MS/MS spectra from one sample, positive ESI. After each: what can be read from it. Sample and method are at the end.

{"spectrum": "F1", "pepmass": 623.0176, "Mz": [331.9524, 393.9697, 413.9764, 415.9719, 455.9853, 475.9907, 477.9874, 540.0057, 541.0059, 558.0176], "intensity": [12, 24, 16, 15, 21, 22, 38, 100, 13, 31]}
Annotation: Reads as inorganic or metal-containing ion. (p = 0.80). Retention time: 15.0 min.

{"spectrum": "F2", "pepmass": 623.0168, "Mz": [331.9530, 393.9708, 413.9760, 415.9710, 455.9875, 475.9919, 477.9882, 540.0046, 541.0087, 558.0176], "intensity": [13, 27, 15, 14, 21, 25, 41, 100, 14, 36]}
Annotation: Reads as inorganic or metal-containing ion. (p = 0.80). Retention time: 15.5 min.

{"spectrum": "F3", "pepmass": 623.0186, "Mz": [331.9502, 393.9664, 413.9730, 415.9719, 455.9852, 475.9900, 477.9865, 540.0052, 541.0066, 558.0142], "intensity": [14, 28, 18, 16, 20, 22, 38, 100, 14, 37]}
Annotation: Reads as inorganic or metal-containing ion. (p = 0.80). Retention time: 16.1 min.

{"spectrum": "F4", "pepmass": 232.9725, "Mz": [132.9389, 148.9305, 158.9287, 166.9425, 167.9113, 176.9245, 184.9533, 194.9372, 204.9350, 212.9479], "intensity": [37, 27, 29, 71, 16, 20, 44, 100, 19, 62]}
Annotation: Reads as inorganic or metal-containing ion. (p = 0.80). Retention time: 16.2 min.

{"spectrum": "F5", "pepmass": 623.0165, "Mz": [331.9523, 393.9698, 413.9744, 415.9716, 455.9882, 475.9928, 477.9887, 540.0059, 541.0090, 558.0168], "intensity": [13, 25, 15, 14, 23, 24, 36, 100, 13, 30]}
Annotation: Reads as inorganic or metal-containing ion. (p = 0.80). Retention time: 16.6 min.

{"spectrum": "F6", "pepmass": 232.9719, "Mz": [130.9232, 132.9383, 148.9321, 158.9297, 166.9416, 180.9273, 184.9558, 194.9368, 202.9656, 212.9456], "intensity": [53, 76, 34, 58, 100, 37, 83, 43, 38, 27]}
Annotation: Reads as inorganic or metal-containing ion. (p = 0.80). Retention time: 16.7 min.

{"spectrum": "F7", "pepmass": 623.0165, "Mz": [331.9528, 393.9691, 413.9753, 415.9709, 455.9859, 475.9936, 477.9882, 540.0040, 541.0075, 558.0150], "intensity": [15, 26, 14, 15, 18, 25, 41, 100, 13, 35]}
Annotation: Reads as inorganic or metal-containing ion. (p = 0.80). Retention time: 17.1 min.

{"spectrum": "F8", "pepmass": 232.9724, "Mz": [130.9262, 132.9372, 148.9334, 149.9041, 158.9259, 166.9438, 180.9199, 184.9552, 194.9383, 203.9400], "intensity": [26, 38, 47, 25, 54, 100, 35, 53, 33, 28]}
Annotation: Reads as inorganic or metal-containing ion. This scan alone may not settle the call. (p = 0.78). Retention time: 17.3 min.

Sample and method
Source: Pseudoalteromonas sp. with Aspergillus fumigatus
MS platform: maXis
Medium: M1 agar
Strain: CO133X
Extract: ethyl acetate
Treatment: co-culture with Aspergillus fumigatus
Data set: Pseudoalteromonas sp. genome mining.
Tags: Pseudoalteromonas PKS NRPS
Accession: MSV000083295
